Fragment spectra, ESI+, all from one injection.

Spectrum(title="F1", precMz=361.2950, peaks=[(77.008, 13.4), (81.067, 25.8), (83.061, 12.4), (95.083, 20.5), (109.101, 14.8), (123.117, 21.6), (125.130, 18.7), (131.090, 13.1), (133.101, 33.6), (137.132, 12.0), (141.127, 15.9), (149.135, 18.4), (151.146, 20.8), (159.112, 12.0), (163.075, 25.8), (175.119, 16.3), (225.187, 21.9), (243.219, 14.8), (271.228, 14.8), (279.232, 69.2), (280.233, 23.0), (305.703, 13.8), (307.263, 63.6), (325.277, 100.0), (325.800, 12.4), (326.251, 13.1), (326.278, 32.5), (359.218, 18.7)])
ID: Best ion formula, uncertain: C20H41O5+. This scan alone may not settle the call. Eluted at 6.6 min.

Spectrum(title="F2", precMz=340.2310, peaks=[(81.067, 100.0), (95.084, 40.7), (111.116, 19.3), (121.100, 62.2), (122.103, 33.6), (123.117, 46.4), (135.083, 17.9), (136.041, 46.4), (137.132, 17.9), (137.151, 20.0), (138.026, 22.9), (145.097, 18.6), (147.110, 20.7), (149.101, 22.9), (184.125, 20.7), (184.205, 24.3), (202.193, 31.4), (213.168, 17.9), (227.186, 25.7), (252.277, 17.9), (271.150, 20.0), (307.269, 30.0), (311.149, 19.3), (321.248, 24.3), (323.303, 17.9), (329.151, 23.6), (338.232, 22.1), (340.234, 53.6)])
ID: Precursor loses C8H13NO5 to 137.151. By mass alone: 137.132 C10H17+, 123.117 C9H15+, 111.116 C8H15+. Eluted at 6.7 min.

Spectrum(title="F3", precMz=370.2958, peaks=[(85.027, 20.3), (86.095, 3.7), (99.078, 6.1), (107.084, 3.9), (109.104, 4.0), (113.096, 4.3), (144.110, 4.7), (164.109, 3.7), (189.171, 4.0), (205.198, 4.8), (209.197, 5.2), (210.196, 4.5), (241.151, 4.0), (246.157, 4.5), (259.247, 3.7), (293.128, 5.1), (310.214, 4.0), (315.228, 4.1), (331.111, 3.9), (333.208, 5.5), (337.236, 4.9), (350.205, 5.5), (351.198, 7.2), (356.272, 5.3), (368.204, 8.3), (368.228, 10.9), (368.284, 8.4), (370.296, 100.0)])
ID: Best ion formula, uncertain: C21H40NO4+. Eluted at 6.6 min.

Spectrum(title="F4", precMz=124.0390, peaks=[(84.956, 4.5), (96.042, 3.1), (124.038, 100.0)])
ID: Best ion formula, uncertain: C6H6NO2+. Eluted at 6.5 min.

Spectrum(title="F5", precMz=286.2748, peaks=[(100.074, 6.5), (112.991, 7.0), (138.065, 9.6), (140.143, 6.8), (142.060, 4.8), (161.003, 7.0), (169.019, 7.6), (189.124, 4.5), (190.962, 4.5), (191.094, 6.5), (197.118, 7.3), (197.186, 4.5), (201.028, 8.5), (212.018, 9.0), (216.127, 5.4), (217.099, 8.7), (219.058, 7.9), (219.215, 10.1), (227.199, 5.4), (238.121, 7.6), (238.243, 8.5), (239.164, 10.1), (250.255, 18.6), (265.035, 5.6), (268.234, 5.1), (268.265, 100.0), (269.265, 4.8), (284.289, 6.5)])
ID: Tentatively the lipid SPB 17:1;O2 (C17H35NO2, [M+H]+). Estimated probability 0.58. Eluted at 6.6 min.
Peak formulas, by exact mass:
100.074 C5H10NO+
140.143 C9H18N+
227.199 C14H27O2+ (loss of C3H9N)
268.265 C17H34NO+ (loss of H2O)

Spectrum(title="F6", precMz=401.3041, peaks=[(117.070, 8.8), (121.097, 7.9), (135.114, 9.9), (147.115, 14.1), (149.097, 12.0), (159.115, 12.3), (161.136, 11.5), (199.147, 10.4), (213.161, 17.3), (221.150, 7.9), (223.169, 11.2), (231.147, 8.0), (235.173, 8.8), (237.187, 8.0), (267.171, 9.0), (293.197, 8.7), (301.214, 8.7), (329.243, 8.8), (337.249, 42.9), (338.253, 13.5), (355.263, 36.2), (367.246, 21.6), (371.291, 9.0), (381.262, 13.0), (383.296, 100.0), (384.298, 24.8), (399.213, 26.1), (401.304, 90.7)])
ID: Best ion formula, uncertain: C26H41O3+. Class: Steroids and steroid derivatives. Estimated probability 0.88. Eluted at 6.6 min.
Peak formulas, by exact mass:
117.070 C9H9+
199.147 C15H19+
223.169 C14H23O2+
301.214 C20H29O2+
337.249 C24H33O+ (loss of C2H8O2)
355.263 C24H35O2+ (loss of C2H6O)
371.291 C25H39O2+ (loss of CH2O)
383.296 C26H39O2+ (loss of H2O)
401.304 precursor

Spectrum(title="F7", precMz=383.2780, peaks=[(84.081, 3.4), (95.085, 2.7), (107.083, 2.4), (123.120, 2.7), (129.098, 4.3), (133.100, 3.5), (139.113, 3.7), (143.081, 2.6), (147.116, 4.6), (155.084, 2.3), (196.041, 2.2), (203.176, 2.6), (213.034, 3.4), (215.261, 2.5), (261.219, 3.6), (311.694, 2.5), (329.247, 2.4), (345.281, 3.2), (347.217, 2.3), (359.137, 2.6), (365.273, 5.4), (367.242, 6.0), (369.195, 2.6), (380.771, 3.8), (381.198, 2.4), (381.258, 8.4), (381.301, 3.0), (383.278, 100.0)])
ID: By mass alone: 147.116 C11H15+, 95.085 C7H11+, 84.081 C5H10N+. Often a marker: 84.081 (lysine or pipecolate immonium); isomers are possible. Eluted at 6.6 min.

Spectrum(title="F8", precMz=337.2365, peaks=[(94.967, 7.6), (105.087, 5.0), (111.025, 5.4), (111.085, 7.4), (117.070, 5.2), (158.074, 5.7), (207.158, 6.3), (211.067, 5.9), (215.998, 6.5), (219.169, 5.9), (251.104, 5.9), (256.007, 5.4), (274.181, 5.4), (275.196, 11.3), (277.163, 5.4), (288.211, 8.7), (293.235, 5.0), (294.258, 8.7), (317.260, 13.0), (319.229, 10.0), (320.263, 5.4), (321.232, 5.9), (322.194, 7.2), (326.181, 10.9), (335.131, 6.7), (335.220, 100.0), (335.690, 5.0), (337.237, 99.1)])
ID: By mass alone: 117.070 C9H9+. Candidate ion formulas, none certain: C20H33O4+ (20% of fragment height). Eluted at 6.6 min.

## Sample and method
Organism: Mus musculus
MS platform: maXis
Preparation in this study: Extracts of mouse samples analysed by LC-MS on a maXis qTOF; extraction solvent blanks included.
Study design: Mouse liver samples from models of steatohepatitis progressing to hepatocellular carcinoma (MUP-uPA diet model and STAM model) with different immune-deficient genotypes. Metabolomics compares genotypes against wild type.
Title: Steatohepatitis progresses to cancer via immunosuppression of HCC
